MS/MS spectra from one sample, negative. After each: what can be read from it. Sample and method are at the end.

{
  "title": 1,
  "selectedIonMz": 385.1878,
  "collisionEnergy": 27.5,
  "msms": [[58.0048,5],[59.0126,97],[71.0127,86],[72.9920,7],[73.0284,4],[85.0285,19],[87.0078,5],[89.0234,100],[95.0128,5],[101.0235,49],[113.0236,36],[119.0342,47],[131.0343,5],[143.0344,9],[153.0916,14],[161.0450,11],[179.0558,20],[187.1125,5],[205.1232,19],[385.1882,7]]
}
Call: Tentative formulas, best first: C20H25N4O4- (92% of fragment height). Top candidate: [M-H]- of C20H26N4O4. Under C20H25N4O4-: main product ions: 205.1232 C13H17O2-, 187.1125 C13H15O-, 153.0916 C9H13O2-, 143.0344 C6H7O4-, 131.0343 C5H7O4-.

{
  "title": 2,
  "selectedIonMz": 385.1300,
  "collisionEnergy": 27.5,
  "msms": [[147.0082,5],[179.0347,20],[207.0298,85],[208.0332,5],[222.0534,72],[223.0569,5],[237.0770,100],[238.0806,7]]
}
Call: Tentative composition C21H21O7-. Estimated probability 0.55.
Peak formulas, by exact mass: 179.0347 = C9H7O4-; 207.0298 = C10H7O5-; 222.0534 = C11H10O5-•; 237.0770 = C12H13O5-

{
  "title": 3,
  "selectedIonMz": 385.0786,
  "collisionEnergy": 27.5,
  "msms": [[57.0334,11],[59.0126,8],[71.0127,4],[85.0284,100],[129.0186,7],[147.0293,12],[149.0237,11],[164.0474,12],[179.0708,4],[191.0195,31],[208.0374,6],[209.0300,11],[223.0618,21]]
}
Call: Tentative formulas, best first: C17H13N4O7- (95% of fragment height).

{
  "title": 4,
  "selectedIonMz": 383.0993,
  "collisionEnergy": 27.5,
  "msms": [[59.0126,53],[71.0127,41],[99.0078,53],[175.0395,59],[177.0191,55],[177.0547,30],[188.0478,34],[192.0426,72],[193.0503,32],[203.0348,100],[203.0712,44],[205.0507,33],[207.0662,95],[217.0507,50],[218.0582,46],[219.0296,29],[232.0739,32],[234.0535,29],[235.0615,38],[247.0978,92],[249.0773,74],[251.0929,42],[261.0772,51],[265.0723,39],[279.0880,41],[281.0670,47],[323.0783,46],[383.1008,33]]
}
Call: Tentative composition C17H19O10-. Estimated probability 0.78.
Peak formulas, by exact mass: 175.0395 = C10H7O3-; 177.0191 = C9H5O4-; 188.0478 = C11H8O3-•; 192.0426 = C10H8O4-•; 193.0503 = C10H9O4-; 203.0348 = C11H7O4-; 203.0712 = C12H11O3-; 205.0507 = C11H9O4-; 207.0662 = C11H11O4-; 217.0507 = C12H9O4-; 218.0582 = C12H10O4-•; 219.0296 = C11H7O5-; 232.0739 = C13H12O4-•; 234.0535 = C12H10O5-•; 235.0615 = C12H11O5-; 247.0978 = C14H15O4-; 249.0773 = C13H13O5-; 251.0929 = C13H15O5-; 261.0772 = C14H13O5-; 265.0723 = C13H13O6-; 279.0880 = C14H15O6-; 281.0670 = C13H13O7-; 323.0783 = C15H15O8-; 383.1008 = C17H19O10- precursor

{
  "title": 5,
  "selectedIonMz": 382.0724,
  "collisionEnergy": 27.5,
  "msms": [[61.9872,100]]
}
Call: Reads as inorganic or metal-containing ion. Estimated probability 0.65.

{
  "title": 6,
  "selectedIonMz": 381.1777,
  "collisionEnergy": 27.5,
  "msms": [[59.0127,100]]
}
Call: Tentative formulas, best first: C17H25N4O6- (95% of fragment height).

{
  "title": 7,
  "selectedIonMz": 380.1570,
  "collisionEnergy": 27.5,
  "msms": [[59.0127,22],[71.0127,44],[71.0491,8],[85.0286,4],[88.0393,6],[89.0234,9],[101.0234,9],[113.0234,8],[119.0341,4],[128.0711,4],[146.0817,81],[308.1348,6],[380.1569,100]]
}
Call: No confident match or formula.

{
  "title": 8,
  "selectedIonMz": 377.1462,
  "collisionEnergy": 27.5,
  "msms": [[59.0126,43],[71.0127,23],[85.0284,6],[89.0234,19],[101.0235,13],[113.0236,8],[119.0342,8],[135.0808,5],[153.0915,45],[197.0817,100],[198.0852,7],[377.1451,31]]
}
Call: Tentative formulas, best first: C17H21N4O6- (89% of fragment height).

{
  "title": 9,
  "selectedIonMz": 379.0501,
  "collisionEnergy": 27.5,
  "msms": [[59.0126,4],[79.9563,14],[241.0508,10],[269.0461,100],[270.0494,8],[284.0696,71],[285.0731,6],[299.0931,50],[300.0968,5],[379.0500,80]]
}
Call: Tentative composition C17H15O8S-. Estimated probability 0.65.
Possible structures for C17H16O8S [M-H]- (probability): COc1ccc2c(c1OC)OC1c3ccc(OS(=O)(=O)O)cc3OCC21 (0.24); something else (0.76)
Peak formulas, by exact mass: 241.0508 = C14H9O4-; 269.0461 = C15H9O5-; 284.0696 = C16H12O5-•; 299.0931 = C17H15O5-; 379.0500 = C17H15O8S- precursor

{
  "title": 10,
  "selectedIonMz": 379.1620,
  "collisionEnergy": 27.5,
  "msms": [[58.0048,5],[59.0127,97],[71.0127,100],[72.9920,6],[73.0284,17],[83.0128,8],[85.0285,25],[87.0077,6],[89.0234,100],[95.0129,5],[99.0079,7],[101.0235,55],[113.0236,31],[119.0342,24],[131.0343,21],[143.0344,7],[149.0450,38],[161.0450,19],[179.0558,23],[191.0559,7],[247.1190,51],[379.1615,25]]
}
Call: Neutral losses: C5H8O4 to 247.1190. Tentative formulas, best first: C17H23N4O6- (98% of fragment height).

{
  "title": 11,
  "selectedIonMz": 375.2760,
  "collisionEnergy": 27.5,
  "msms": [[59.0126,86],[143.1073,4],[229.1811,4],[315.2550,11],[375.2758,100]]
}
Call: Neutral losses: C2H4O2 to 315.2550. Tentative formulas, best first: C21H35N4O2- (74% of fragment height). Top candidate: [M-H]- of C21H36N4O2. Under C21H35N4O2-: fragments: 315.2550 C19H31N4-, 143.1073 C8H15O2-.

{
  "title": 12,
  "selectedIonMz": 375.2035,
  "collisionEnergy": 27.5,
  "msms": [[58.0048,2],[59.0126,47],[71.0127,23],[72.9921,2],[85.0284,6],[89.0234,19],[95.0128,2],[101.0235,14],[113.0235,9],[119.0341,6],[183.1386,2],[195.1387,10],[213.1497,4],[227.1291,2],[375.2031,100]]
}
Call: Tentative formulas, best first: C19H27N4O4- (92% of fragment height). Top candidate: [M-H]- of C19H28N4O4. Under C19H27N4O4-: main product ions: 227.1291 C12H19O4-, 213.1497 C12H21O3-, 195.1387 C12H19O2-, 183.1386 C11H19O2-.

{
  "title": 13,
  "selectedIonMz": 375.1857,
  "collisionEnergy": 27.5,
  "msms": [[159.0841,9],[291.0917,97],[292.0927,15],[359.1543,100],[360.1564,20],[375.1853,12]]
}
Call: Tentative formulas, best first: C19H27N4O2S- (66% of fragment height). Top candidate: [M-H]- of C19H28N4O2S. Under C19H27N4O2S-: assigned ions: 359.1543 C18H23N4O2S-, 291.0917 C13H15N4O2S-.

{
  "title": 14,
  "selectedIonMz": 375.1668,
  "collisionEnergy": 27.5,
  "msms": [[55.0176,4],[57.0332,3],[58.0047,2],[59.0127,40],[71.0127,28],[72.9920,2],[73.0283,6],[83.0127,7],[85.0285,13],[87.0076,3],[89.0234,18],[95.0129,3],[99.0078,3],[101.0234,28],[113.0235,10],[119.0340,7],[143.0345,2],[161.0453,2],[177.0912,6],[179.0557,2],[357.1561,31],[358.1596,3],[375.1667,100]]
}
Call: Neutral losses: H2O to 357.1561. Tentative formulas, best first: C18H23N4O5- (92% of fragment height). Top candidate: [M-H]- of C18H24N4O5. Under C18H23N4O5-: fragment formulas: 357.1561 C18H21N4O4-, 161.0453 C6H9O5-, 143.0345 C6H7O4-.

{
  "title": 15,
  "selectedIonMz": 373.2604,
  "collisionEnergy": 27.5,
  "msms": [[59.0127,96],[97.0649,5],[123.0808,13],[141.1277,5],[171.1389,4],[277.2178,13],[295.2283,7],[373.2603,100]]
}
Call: Tentative formulas, best first: C21H33N4O2- (80% of fragment height).

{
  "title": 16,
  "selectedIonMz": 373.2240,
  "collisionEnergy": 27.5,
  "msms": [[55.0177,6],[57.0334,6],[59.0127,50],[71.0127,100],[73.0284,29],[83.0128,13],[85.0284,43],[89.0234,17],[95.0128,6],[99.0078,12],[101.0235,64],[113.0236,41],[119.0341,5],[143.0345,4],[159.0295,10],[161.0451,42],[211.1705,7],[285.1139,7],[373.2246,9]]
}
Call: Tentative formulas, best first: C20H29N4O3- (81% of fragment height).

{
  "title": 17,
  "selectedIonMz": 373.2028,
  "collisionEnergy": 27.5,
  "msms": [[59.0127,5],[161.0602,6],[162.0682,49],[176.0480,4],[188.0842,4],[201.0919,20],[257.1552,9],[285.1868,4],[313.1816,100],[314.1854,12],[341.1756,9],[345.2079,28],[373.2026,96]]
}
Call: Tentative composition C22H29O5-. Estimated probability 0.80.
Peak formulas, by exact mass: 161.0602 = C10H9O2-; 162.0682 = C10H10O2-•; 201.0919 = C13H13O2-; 257.1552 = C17H21O2-; 285.1868 = C19H25O2-; 313.1816 = C20H25O3-; 341.1756 = C21H25O4-; 345.2079 = C21H29O4-; 373.2026 = C22H29O5- precursor

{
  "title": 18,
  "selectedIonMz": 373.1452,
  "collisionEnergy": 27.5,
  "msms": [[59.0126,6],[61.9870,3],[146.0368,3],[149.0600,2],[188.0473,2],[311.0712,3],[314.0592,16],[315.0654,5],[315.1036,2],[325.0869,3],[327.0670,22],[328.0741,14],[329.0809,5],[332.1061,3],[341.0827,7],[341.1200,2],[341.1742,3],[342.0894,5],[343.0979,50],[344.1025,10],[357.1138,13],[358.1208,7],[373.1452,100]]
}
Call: Ion C24H21O4-, likely [M-H]- of C24H22O4; structure open.

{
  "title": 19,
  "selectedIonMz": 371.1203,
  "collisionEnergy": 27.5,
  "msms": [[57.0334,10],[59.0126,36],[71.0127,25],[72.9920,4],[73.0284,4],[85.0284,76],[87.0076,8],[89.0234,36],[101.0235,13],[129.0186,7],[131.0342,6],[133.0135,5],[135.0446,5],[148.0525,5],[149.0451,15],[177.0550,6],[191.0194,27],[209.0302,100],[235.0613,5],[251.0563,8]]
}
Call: Tentative formulas, best first: C14H19N4O8- (90% of fragment height).

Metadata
Source given for the study: Lespedeza thunbergii subsp. Formosa
MS platform: Q Exactive
Study: Reference metabolome of Lespedeza thunbergii subsp. Formosa, several tissues, redundant spectra removed
